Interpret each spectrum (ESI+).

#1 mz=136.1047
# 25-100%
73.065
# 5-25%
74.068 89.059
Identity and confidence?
Tentatively 2-(2-Ethoxyethoxy)ethanol, CCOCCOCCO (C6H14O3, [M+H]+). Likely class: Organooxygen compounds. The selected precursor is its M+1 isotope peak. Eluted at 744 s.

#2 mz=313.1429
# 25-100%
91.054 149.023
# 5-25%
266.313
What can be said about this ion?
[M+H]+ of C19H20O4; a weak lead is Benzyl butyl phthalate, CCCCOC(=O)c1ccccc1C(=O)OCc1ccccc1 or something close to it. Eluted at 765 s.
Structure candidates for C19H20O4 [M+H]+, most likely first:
  Benzyl butyl phthalate, CCCCOC(=O)c1ccccc1C(=O)OCc1ccccc1 60%
  something else 40%

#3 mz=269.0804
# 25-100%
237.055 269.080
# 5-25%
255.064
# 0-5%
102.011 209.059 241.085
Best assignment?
Neutral losses: CO to 241.085, CH4O to 237.055, C2H4O2 to 209.059. C16H13O4+; most likely C16H12O4 as [M+H]+. No structure assigned. Eluted at 789 s.

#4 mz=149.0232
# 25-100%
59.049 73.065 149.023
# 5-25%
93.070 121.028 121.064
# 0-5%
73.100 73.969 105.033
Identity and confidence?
Tentative composition C8H5O3+. A better scan would help confirm this. Some main peaks are unassigned, so the spectrum may be mixed. Eluted at 815 s.

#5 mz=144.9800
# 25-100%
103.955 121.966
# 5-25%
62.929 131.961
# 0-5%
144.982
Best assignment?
Likely inorganic or metal-containing ion. Eluted at 759 s.

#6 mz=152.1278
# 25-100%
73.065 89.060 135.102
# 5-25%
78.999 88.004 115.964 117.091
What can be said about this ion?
Neutral losses: NH3 to 135.102, H2O + NH3 to 117.091. [M+NH4]+ of C6H14O3, probably 2-(2-Ethoxyethoxy)ethanol, CCOCCOCCO. Eluted at 773 s.
Structure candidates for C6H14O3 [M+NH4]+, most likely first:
  2-(2-Ethoxyethoxy)ethanol, CCOCCOCCO 80%
  something else 20%

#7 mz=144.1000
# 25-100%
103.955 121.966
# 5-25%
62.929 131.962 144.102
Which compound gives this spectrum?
Likely inorganic or metal-containing ion. Eluted at 811 s.

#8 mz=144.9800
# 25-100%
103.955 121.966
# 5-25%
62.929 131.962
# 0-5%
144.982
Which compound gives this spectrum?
Likely inorganic or metal-containing ion. Eluted at 774 s.

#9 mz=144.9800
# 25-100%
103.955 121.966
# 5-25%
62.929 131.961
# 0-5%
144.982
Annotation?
Likely inorganic or metal-containing ion. Eluted at 787 s.

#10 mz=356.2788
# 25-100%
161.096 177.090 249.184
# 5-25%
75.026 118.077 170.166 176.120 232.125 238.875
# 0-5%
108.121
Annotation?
Tentatively 1,4-bis(2-tert-butylperoxypropan-2-yl)benzene, CC(C)(C)OOC(C)(C)c1ccc(C(C)(C)OOC(C)(C)C)cc1 (C20H34O4, [M+NH4]+). Eluted at 773 s.
Structure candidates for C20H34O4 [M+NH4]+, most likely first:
  1,4-bis(2-tert-butylperoxypropan-2-yl)benzene, CC(C)(C)OOC(C)(C)c1ccc(C(C)(C)OOC(C)(C)C)cc1 56%
  something else 44%

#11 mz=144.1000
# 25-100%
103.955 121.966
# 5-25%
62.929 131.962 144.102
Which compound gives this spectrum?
Likely inorganic or metal-containing ion. Eluted at 800 s.

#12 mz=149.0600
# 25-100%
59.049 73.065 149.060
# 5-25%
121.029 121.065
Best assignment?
Neutral losses: CO to 121.065. Tentative composition C9H9O2+. Eluted at 815 s.

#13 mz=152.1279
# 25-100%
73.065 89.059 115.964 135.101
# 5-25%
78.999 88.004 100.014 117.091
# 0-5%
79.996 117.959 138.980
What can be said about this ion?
Neutral losses: NH3 to 135.101, H2O + NH3 to 117.091. C6H18NO3+; most likely C6H14O3 as [M+NH4]+. No structure assigned. A better scan would help confirm this. Eluted at 741 s.
Structure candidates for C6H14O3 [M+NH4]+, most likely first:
  2-(2-Ethoxyethoxy)ethanol, CCOCCOCCO 46%
  something else 54%

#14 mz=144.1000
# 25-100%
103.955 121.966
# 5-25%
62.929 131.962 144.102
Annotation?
Likely inorganic or metal-containing ion. Eluted at 789 s.

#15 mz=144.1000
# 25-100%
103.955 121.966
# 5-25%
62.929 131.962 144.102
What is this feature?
Likely inorganic or metal-containing ion. Eluted at 763 s.

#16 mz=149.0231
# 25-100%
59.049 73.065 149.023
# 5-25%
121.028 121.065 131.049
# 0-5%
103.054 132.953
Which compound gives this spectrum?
Neutral losses: CO to 121.028. Composition C8H5O3+; not identified further. A better scan would help confirm this. Eluted at 794 s.

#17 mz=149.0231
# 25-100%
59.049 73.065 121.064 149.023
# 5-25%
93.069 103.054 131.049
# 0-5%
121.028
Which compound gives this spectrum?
Tentative composition C8H5O3+. A better scan would help confirm this. Some main peaks are unassigned, so the spectrum may be mixed. Eluted at 772 s.

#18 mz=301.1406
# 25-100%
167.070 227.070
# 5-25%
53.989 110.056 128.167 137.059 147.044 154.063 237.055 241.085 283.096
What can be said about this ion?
Tentative composition C16H22NaO4+. Eluted at 743 s.

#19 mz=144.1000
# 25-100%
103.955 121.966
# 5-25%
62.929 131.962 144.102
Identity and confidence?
Likely inorganic or metal-containing ion. Eluted at 742 s.

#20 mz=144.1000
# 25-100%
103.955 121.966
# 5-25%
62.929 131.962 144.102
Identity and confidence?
Likely inorganic or metal-containing ion. Eluted at 752 s.

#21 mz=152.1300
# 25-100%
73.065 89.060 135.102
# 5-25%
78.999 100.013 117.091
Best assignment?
[M+NH4]+ of C6H14O3, probably 2-(2-Ethoxyethoxy)ethanol, CCOCCOCCO. Likely class: Organooxygen compounds. Eluted at 800 s.
Structure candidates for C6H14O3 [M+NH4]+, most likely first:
  2-(2-Ethoxyethoxy)ethanol, CCOCCOCCO 81%
  something else 19%

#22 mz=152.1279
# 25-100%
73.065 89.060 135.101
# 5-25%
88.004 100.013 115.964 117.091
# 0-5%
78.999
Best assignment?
Neutral losses: NH3 to 135.101, H2O + NH3 to 117.091. Tentative composition C6H18NO3+. A better scan would help confirm this. Eluted at 762 s.
Structure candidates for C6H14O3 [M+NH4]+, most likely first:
  2-(2-Ethoxyethoxy)ethanol, CCOCCOCCO 40%
  something else 60%

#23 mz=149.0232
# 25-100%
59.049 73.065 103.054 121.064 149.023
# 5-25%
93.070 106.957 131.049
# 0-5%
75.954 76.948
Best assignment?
Tentative composition C8H5O3+. A better scan would help confirm this. Some main peaks are unassigned, so the spectrum may be mixed. Eluted at 761 s.

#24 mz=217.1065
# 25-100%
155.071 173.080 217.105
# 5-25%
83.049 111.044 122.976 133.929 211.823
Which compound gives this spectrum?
Tentative composition C10H17O5+. A better scan would help confirm this. Eluted at 742 s.

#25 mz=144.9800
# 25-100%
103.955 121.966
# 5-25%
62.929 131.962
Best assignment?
Likely inorganic or metal-containing ion. Eluted at 820 s.

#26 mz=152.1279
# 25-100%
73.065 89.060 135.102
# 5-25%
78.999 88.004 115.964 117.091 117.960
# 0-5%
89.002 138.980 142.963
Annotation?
Neutral losses: NH3 to 135.102. Tentatively 2-(2-Ethoxyethoxy)ethanol, CCOCCOCCO (C6H14O3, [M+NH4]+). Likely class: Organooxygen compounds. Eluted at 752 s.
Structure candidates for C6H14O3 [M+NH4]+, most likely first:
  2-(2-Ethoxyethoxy)ethanol, CCOCCOCCO 57%
  something else 43%

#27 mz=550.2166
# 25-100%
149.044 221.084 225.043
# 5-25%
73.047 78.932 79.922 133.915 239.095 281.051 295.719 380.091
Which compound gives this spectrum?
Likely siloxane background ion. Eluted at 814 s.

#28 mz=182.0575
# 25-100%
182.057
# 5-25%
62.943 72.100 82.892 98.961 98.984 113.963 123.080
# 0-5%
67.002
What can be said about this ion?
Likely inorganic or metal-containing ion. A better scan would help confirm this. Eluted at 750 s.

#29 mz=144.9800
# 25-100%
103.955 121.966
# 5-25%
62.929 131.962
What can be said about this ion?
Likely inorganic or metal-containing ion. Eluted at 798 s.

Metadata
Organisms in the study include: Bacteria, Fungi
Acquired on: Q Exactive Plus
Extract: 50% methanol soak
Material: wood shavings extract
Method: reverse phase LC-MS/MS, Q Exactive Plus
Dataset: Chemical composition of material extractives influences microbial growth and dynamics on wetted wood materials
